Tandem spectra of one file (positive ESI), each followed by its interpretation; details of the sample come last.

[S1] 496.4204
479.395 100 C26H55O7+ loss of NH3
496.421 53 C26H58NO7+ (precursor)
133.086 26
283.175 24 C12H27O7+
480.400 19
89.061 15
177.113 13
481.395 8
285.277 7
435.363 7
329.311 7
113.133 7 C8H17+
141.165 6 C10H21+
85.102 5 C6H13+
239.152 5
195.122 5 C8H19O5+
284.179 5
127.149 4 C9H19+
114.059 4
221.140 3
196.150 3
413.332 3
494.850 3
97.099 3
176.120 3
357.200 3
479.467 3
265.173 3
Result: [M+NH4]+ of C26H54O7; a weak lead is 3,6,9,12,15,18-Hexaoxadotriacontan-1-ol, CCCCCCCCCCCCCCOCCOCCOCCOCCOCCOCCO or something close to it. Elutes at 423 s.
Ranked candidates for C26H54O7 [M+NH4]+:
  3,6,9,12,15,18-Hexaoxadotriacontan-1-ol, CCCCCCCCCCCCCCOCCOCCOCCOCCOCCOCCO 64%
  none of these 36%

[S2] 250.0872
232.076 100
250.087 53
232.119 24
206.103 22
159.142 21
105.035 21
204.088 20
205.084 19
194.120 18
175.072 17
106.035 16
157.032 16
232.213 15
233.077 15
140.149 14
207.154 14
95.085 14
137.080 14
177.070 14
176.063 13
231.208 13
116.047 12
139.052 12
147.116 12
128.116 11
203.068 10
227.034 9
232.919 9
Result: The ion is C16H12NO2+. A better scan would help confirm this. Some main peaks are unassigned, so the spectrum may be mixed. Elutes at 447 s.

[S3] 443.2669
363.311 100 C20H43O5+ loss of SO3
195.123 20 C8H19O5+
364.313 20
133.086 9 C6H13O3+
233.119 8
177.110 7
151.096 7 C6H15O4+
441.127 7
89.060 7 C4H9O2+
114.091 6
257.245 6
275.266 5
407.316 5
169.197 5 C12H25+
117.092 5 C6H13O2+
133.104 4 C7H17S+
365.315 4
98.110 4
173.136 4
107.087 4
419.178 4
441.328 4
210.115 4
215.113 4
319.204 4
213.077 3
95.048 3
183.066 3
Result: [M+H]+ of C20H42O8S; probably CCCCCCCCCCCCOCCOCCOCCOCCOS(=O)(=O)O or a near isomer. Elutes at 356 s.
Ranked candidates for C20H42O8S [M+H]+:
  CCCCCCCCCCCCOCCOCCOCCOCCOS(=O)(=O)O 70%
  none of these 30%

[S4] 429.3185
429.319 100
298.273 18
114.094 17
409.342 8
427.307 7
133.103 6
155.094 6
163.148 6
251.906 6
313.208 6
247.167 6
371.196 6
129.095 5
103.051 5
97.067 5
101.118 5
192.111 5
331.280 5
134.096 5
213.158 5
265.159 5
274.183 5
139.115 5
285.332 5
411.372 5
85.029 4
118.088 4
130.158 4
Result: By mass alone: 130.158 C8H20N+, 118.088 C5H12NO2+, 85.029 C4H5O2+. No formula scored well. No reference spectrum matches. Elutes at 360 s.

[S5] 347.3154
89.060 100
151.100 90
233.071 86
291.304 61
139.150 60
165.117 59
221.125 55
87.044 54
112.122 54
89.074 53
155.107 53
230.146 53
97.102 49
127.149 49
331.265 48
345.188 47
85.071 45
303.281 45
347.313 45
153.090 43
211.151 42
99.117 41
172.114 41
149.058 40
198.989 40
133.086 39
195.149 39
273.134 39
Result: Ion formula probably C20H43O4+. A better scan would help confirm this. Some main peaks are unassigned, so the spectrum may be mixed. Elutes at 451 s.

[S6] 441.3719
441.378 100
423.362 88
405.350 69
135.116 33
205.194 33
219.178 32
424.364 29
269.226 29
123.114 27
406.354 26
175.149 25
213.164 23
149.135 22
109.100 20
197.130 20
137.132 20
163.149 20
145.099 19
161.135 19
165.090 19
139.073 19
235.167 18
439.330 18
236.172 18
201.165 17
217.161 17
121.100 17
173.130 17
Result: Precursor loses H2O to 423.362, 2 H2O to 405.350. By mass alone: 163.149 C12H19+. Formula candidates: C25H49N2O4+ (score 0.33, explains 72%). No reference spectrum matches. Elutes at 461 s.

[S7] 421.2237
341.266 100 C18H38NaO4+ loss of SO3
320.294 39
342.269 19
326.262 9
421.226 9 C18H38NaO7S+ (precursor)
343.276 9
245.227 7
291.195 7
193.123 7 C12H17O2+
384.314 7
133.092 6
341.320 6
261.018 6
93.070 6 C7H9+
226.175 6
340.124 6
300.142 6
105.070 5 C8H9+
124.080 5
149.064 5 C6H13O2S+
183.141 5
203.218 5
229.268 5
293.116 5
173.081 5 C8H13O4+
303.260 5
137.094 5 C7H14NaO+
139.073 5 C6H12NaO2+
Result: C18H38NaO7S+; most likely C18H38O7S as [M+Na]+. No structure assigned. Class: Organic sulfuric acids and derivatives. A better scan would help confirm this. Elutes at 353 s.
Ranked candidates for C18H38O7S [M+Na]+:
  2-[2-(2-dodecoxyethoxy)ethoxy]ethyl hydrogen sulfate, CCCCCCCCCCCCOCCOCCOCCOS(=O)(=O)O 41%
  none of these 59%

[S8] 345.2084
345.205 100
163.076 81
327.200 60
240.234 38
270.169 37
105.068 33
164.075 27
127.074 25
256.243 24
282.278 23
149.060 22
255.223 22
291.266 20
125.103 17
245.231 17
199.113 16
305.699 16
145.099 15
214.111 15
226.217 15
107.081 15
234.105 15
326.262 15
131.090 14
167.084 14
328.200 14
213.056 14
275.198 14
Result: Ion formula probably C21H29O4+. Some main peaks are unassigned, so the spectrum may be mixed. Elutes at 354 s.

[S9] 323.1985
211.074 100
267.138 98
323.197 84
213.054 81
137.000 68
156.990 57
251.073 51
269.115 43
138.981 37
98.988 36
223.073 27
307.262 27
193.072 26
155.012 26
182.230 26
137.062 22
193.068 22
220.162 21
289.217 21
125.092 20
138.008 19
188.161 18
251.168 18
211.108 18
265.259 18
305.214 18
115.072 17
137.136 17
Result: Ion formula probably C15H32O5P+. A better scan would help confirm this. Some main peaks are unassigned, so the spectrum may be mixed. Elutes at 359 s.

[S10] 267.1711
98.985 100 H4O4P+
155.046 46 C4H12O4P+
267.172 32 C12H28O4P+ (precursor)
211.110 31 C8H20O4P+ loss of C4H8
155.148 10
135.113 10
177.127 9 C12H17O+ loss of H11O3P
251.198 9
121.104 8
137.002 7
169.149 7
161.094 7
163.114 7
155.010 7
127.016 7 C2H8O4P+
146.088 7
212.104 7
195.171 6
156.012 6
183.115 6 C7H20O3P+ loss of C5H8O
204.900 6
245.106 6
180.119 6
105.036 6
154.931 6
264.900 6
100.990 6
97.099 5
Result: C12H28O4P+; most likely C12H27O4P as [M+H]+. No structure assigned. Elutes at 355 s.
Ranked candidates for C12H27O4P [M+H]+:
  Tributyl phosphate, CCCCOP(=O)(OCCCC)OCCCC 34%
  Triisobutyl phosphate, CC(C)COP(=O)(OCC(C)C)OCC(C)C 12%
  none of these 54%

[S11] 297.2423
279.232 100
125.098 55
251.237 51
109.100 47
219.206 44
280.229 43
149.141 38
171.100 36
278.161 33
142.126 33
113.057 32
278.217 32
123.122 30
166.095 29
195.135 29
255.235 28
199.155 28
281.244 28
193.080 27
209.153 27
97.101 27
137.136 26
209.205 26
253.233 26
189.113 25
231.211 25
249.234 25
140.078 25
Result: The ion is C18H33O3+. Some main peaks are unassigned, so the spectrum may be mixed. Elutes at 361 s.

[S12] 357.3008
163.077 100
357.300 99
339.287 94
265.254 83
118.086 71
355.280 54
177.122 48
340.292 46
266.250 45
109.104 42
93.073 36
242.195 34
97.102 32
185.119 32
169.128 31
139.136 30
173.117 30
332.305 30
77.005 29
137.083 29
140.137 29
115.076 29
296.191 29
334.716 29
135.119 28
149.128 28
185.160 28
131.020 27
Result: Ion formula probably C21H41O4+. Some main peaks are unassigned, so the spectrum may be mixed. Elutes at 448 s.

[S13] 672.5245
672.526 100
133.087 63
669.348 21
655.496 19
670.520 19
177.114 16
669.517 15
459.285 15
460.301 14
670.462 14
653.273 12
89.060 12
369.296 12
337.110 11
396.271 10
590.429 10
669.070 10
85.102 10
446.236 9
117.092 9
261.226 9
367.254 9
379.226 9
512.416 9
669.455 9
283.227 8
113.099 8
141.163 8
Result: Ion formula probably C34H74NO11+. This spectrum alone may not be enough to confirm it. Elutes at 428 s.

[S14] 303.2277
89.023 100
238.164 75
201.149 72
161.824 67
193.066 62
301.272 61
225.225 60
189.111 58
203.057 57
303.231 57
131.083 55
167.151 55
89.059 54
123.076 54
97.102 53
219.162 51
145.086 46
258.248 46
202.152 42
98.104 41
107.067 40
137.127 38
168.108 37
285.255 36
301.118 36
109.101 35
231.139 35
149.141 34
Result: The ion is C18H32NaO2+. This ion alone may not settle the call. Some main peaks are unassigned, so the spectrum may be mixed. Elutes at 449 s.

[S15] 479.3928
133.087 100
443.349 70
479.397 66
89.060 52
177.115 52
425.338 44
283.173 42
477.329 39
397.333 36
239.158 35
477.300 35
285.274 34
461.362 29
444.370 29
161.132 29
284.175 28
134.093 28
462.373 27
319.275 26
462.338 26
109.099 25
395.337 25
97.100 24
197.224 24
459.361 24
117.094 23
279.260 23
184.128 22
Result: Ion formula probably C26H55O7+. This ion alone may not settle the call. Some main peaks are unassigned, so the spectrum may be mixed. Elutes at 447 s.

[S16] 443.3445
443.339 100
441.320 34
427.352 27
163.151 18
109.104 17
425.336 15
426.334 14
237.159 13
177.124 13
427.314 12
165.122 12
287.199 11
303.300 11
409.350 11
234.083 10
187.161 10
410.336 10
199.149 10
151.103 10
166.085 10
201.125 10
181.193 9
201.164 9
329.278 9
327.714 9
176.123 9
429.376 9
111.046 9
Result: Precursor loses H2O to 425.336. By mass alone: 165.122 C6H17N2O3+. No formula scored well. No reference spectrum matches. Elutes at 444 s.

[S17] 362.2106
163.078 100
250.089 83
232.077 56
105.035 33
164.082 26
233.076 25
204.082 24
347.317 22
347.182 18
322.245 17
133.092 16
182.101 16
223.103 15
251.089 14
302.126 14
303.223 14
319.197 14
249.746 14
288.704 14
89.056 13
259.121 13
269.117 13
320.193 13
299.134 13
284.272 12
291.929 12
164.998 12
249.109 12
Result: Ion formula probably C24H28NO2+. Some main peaks are unassigned, so the spectrum may be mixed. Elutes at 447 s.

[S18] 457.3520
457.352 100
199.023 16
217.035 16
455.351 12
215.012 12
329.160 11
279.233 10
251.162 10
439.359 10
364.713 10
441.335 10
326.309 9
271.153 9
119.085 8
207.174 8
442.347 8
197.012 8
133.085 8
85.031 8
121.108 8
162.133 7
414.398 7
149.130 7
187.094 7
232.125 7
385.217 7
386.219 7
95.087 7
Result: Ion formula probably C24H50NaO6+. This ion alone may not settle the call. Elutes at 457 s.

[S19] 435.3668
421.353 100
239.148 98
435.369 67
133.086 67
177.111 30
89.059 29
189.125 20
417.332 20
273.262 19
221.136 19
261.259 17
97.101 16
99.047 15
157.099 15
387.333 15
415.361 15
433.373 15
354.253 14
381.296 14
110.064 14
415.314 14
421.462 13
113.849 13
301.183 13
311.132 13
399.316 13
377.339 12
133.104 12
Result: Ion formula probably C24H51O6+. A better scan would help confirm this. Elutes at 429 s.

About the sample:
Species: Homo sapiens
Acquired on: maXis (Bruker Daltonics maXis series)
Preparation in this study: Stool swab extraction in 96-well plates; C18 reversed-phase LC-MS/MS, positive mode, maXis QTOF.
Material: human stool
Study: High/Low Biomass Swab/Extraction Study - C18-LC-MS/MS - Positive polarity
